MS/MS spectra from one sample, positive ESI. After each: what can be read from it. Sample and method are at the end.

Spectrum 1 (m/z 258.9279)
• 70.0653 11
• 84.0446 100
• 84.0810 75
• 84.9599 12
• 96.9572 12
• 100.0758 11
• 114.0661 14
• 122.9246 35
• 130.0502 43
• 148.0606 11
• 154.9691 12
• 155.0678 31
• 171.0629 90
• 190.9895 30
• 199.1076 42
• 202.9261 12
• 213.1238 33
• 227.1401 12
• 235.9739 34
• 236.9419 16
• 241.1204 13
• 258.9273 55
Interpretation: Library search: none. No confident formula. It comes off at 0.3 min.

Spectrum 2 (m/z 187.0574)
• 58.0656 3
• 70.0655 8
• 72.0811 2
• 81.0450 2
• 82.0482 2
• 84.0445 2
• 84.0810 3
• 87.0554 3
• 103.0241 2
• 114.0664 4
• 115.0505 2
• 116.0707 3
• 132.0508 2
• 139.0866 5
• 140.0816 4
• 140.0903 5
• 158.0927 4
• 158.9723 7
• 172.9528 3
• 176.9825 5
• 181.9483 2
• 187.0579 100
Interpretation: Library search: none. No confident formula. Fragments with one fitting formula: 115.0505 C4H7N2O2+, 114.0664 C4H8N3O+, 84.0445 C4H6NO+, 81.0450 C4H5N2+. Commonly read as 84.0445 (glutamate or glutamine fragment), though other structures fit. It comes off at 0.3 min.

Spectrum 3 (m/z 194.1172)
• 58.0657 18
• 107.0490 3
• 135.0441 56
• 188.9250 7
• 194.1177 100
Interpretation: Tentatively (4-carboxyphenyl)methyl-trimethylazanium, C[N+](C)(C)Cc1ccc(C(=O)O)cc1 or a related isomer (C11H16NO2, [M]+). (p = 0.52). It comes off at 0.0 min.
Peak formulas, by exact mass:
58.0657 C3H8N+
107.0490 C7H7O+
135.0441 C8H7O2+
194.1177 precursor
Chance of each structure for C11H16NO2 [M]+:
0.35 (4-carboxyphenyl)methyl-trimethylazanium, C[N+](C)(C)Cc1ccc(C(=O)O)cc1
0.06 (3-carboxyphenyl)methyl-trimethylazanium, C[N+](C)(C)Cc1cccc(C(=O)O)c1
0.59 other

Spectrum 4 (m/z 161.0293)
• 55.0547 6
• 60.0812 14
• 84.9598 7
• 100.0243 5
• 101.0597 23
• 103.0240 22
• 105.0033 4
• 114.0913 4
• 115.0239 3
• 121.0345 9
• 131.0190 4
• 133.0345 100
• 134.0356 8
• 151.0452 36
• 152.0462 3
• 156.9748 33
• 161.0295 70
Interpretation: Reads as magnesium adduct ion (MgC4H9O5+). (p = 0.94). It comes off at 0.3 min.

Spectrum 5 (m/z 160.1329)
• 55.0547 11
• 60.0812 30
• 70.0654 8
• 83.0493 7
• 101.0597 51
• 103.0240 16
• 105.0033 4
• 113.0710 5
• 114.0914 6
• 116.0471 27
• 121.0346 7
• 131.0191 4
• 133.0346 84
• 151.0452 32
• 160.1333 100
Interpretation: The ion is C8H18NO2+. This scan alone may not settle the call. It comes off at 0.3 min.

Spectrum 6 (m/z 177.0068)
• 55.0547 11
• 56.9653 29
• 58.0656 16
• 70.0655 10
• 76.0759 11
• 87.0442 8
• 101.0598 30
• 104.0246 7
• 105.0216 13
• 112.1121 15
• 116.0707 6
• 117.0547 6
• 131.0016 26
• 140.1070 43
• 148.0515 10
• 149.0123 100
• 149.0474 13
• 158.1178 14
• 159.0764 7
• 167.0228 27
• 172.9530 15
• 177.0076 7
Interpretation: Reads as calcium adduct ion (CaC4H9O5+). (p = 0.83). It comes off at 0.3 min.

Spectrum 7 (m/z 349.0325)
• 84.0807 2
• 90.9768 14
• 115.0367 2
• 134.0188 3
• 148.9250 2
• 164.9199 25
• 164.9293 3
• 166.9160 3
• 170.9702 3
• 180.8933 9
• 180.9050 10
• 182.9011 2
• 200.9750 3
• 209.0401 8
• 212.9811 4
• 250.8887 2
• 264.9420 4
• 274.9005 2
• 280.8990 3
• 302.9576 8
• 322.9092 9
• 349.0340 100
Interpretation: Reads as inorganic or metal-containing ion. (p = 0.80). It comes off at 0.3 min.

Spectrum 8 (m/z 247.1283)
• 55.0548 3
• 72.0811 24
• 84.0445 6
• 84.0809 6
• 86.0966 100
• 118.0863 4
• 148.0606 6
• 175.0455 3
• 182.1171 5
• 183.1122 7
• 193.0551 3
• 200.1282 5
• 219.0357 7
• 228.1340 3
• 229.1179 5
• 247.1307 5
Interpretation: C10H19N2O5+; most likely C10H18N2O5 as [M+H]+. No structure assigned. Likely class: Carboxylic acids and derivatives. (p = 0.97). It comes off at 0.4 min.
Peak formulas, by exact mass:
72.0811 C4H10N+
84.0445 C4H6NO+
84.0809 C5H10N+
86.0966 C5H12N+
118.0863 C5H12NO2+
148.0606 C5H10NO4+
183.1122 C9H15N2O2+
229.1179 C10H17N2O4+
247.1307 precursor
Chance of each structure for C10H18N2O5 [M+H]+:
0.13 Ile-Asp, CCC(C)C(N)C(=O)NC(CC(=O)O)C(=O)O
0.11 Leu-Asp, CC(C)CC(N)C(=O)NC(CC(=O)O)C(=O)O
0.07 Asp-Ile, CCC(C)C(NC(=O)C(N)CC(=O)O)C(=O)O
0.69 other

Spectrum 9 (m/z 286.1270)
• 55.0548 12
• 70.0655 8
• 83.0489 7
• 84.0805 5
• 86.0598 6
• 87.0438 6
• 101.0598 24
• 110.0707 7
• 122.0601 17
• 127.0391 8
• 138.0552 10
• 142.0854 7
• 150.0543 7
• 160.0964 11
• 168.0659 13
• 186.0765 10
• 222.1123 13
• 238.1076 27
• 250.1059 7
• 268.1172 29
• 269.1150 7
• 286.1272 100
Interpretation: Ion formula probably C11H21NNaO6+. Another ion of the same compound would help confirm this. (p = 0.89). It comes off at 0.3 min.
Peak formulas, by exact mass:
55.0548 C4H7+
70.0655 C4H8N+
83.0489 C5H7O+
84.0805 C5H10N+
86.0598 C4H8NO+
87.0438 C4H7O2+
101.0598 C5H9O2+
122.0601 C7H8NO+
127.0391 C6H7O3+
138.0552 C7H8NO2+
142.0854 C7H12NO2+
150.0543 C8H8NO2+
160.0964 C7H14NO3+
168.0659 C8H10NO3+
186.0765 C8H12NO4+
286.1272 precursor

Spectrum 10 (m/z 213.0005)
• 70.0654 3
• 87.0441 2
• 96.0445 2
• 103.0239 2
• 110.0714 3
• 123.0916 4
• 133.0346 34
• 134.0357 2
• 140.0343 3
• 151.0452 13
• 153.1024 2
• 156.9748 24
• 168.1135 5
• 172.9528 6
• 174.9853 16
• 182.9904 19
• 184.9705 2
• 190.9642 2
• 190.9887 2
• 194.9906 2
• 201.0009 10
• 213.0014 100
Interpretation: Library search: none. No confident formula. Neutral losses: CH2O to 182.9904, HPO3 to 133.0346. It comes off at 0.3 min.

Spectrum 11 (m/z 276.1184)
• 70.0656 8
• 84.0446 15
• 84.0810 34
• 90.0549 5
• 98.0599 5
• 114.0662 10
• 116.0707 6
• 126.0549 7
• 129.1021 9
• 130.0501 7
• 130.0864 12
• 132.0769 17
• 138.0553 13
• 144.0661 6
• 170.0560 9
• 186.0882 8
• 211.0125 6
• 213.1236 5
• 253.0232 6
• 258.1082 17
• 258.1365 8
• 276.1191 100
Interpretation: Ion formula probably C10H18N3O6+. This spectrum alone may not be enough to confirm it. (p = 0.54). It comes off at 0.3 min.
Peak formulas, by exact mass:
70.0656 C4H8N+
84.0446 C4H6NO+
84.0810 C5H10N+
90.0549 C3H8NO2+
98.0599 C5H8NO+
114.0662 C4H8N3O+
116.0707 C5H10NO2+
126.0549 C6H8NO2+
129.1021 C6H13N2O+
130.0501 C5H8NO3+
130.0864 C6H12NO2+
132.0769 C4H10N3O2+
138.0553 C7H8NO2+
144.0661 C6H10NO3+
170.0560 C6H8N3O3+
186.0882 C7H12N3O3+
258.1082 C10H16N3O5+
276.1191 precursor

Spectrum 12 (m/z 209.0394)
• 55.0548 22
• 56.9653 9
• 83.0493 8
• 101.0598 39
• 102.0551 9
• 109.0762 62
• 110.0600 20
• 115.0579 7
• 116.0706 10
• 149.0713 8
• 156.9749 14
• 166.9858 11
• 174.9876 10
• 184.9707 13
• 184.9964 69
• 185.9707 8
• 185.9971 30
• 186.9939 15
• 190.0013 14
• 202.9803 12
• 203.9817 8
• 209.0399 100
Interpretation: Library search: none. No confident formula. Fragments with one fitting formula: 110.0600 C6H8NO+, 83.0493 C5H7O+, 55.0548 C4H7+. It comes off at 0.3 min.

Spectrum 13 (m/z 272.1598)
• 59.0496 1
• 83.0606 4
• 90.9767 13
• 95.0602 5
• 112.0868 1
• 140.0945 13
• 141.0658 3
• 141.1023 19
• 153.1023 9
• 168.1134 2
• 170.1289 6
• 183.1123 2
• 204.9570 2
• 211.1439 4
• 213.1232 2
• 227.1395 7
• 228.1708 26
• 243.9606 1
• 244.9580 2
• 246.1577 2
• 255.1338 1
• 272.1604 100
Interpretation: Ion formula probably C12H22N3O4+. Likely class: Carboxylic acids and derivatives. This scan alone may not settle the call. (p = 0.89). It comes off at 0.3 min.
Peak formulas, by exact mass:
83.0606 C4H7N2+
95.0602 C5H7N2+
141.0658 C6H9N2O2+
141.1023 C7H13N2O+
153.1023 C8H13N2O+
168.1134 C8H14N3O+
170.1289 C8H16N3O+
183.1123 C9H15N2O2+
211.1439 C11H19N2O2+
213.1232 C10H17N2O3+
227.1395 C11H19N2O3+
228.1708 C11H22N3O2+
272.1604 precursor

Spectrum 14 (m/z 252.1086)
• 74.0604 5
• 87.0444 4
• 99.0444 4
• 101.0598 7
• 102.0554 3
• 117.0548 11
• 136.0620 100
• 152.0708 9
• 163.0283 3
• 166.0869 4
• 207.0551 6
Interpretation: [M+H]+ of C10H13N5O3; best candidate, uncertain: Deoxyadenosine, Nc1ncnc2c1ncn2C1CC(O)C(CO)O1. (p = 0.52). It comes off at 0.4 min.
Peak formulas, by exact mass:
74.0604 C3H8NO+
101.0598 C5H9O2+
117.0548 C5H9O3+
136.0620 C5H6N5+
152.0708 C8H10NO2+
Chance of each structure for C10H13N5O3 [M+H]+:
0.52 Deoxyadenosine, Nc1ncnc2c1ncn2C1CC(O)C(CO)O1
0.05 5'-deoxyadenosine, CC1OC(n2cnc3c(N)ncnc32)C(O)C1O
0.43 other

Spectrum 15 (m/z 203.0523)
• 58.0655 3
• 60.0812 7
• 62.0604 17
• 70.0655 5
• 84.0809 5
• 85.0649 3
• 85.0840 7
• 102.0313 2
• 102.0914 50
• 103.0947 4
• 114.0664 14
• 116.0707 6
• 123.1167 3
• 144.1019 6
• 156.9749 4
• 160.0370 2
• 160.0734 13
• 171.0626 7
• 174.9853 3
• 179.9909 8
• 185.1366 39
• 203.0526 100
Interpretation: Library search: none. No confident formula. It comes off at 0.2 min.

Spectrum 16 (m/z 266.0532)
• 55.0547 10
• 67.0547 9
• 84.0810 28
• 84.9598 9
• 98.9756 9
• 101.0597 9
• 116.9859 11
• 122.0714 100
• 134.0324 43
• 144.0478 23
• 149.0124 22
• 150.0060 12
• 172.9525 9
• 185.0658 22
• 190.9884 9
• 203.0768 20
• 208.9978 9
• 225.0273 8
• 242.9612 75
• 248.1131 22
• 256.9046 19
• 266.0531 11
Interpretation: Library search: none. No confident formula. Fragments with one fitting formula: 122.0714 C6H8N3+, 101.0597 C5H9O2+, 84.0810 C5H10N+, 55.0547 C4H7+. Commonly read as 84.0810 (lysine or pipecolate immonium), though other structures fit. It comes off at 0.3 min.

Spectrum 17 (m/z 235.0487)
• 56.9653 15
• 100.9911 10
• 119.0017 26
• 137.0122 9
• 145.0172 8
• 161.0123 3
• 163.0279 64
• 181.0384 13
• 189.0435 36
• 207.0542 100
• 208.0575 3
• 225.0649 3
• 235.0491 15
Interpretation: Reads as metal adduct ion. (p = 0.90). It comes off at 0.4 min.

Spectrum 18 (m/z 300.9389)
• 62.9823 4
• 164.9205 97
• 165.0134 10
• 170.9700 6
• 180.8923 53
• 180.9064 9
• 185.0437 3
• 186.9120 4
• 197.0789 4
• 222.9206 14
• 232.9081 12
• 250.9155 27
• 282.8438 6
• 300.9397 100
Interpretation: Reads as inorganic or metal-containing ion. (p = 0.80). It comes off at 0.3 min.

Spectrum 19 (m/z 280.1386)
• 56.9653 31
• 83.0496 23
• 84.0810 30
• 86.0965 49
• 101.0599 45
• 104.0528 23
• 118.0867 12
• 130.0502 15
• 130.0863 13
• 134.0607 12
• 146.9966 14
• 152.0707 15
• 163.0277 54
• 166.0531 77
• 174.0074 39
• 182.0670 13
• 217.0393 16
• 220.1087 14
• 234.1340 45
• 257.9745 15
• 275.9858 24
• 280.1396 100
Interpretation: C11H22NO7+; most likely C11H21NO7 as [M+H]+. No structure assigned. (p = 0.76). It comes off at 0.3 min.
Peak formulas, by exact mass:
83.0496 C5H7O+
84.0810 C5H10N+
86.0965 C5H12N+
101.0599 C5H9O2+
118.0867 C5H12NO2+
130.0502 C5H8NO3+
130.0863 C6H12NO2+
134.0607 C8H8NO+
152.0707 C8H10NO2+
182.0670 C5H12NO6+
234.1340 C10H20NO5+
280.1396 precursor

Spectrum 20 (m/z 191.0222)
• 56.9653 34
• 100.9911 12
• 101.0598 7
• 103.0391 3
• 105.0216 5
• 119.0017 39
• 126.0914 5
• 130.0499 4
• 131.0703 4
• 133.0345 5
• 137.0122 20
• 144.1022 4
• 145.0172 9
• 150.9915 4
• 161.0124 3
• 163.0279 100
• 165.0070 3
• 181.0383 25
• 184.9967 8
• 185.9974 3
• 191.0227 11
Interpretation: Reads as calcium adduct ion (CaC5H11O5+). (p = 0.94). It comes off at 0.3 min.

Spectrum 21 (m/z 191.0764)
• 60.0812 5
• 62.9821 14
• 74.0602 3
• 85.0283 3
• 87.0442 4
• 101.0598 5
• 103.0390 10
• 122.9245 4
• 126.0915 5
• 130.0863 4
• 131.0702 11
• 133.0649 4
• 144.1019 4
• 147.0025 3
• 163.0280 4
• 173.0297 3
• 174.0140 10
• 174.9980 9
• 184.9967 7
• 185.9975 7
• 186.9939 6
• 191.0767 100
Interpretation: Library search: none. No confident formula. It comes off at 0.3 min.

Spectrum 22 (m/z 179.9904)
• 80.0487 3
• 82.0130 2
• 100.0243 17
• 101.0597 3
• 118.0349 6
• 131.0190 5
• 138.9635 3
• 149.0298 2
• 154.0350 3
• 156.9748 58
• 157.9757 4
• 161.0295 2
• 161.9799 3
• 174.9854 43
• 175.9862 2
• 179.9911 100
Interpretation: Reads as inorganic or metal-containing ion. (p = 0.80). It comes off at 0.3 min.

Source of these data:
Organism: Homo sapiens
Instrument: Q Exactive
Preparation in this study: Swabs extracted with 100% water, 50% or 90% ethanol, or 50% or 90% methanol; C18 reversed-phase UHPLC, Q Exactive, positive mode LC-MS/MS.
Swab type: S1
Material: feces
Extract: 50% ethanol
Method: C18 RP-UHPLC Q Exactive positive
Data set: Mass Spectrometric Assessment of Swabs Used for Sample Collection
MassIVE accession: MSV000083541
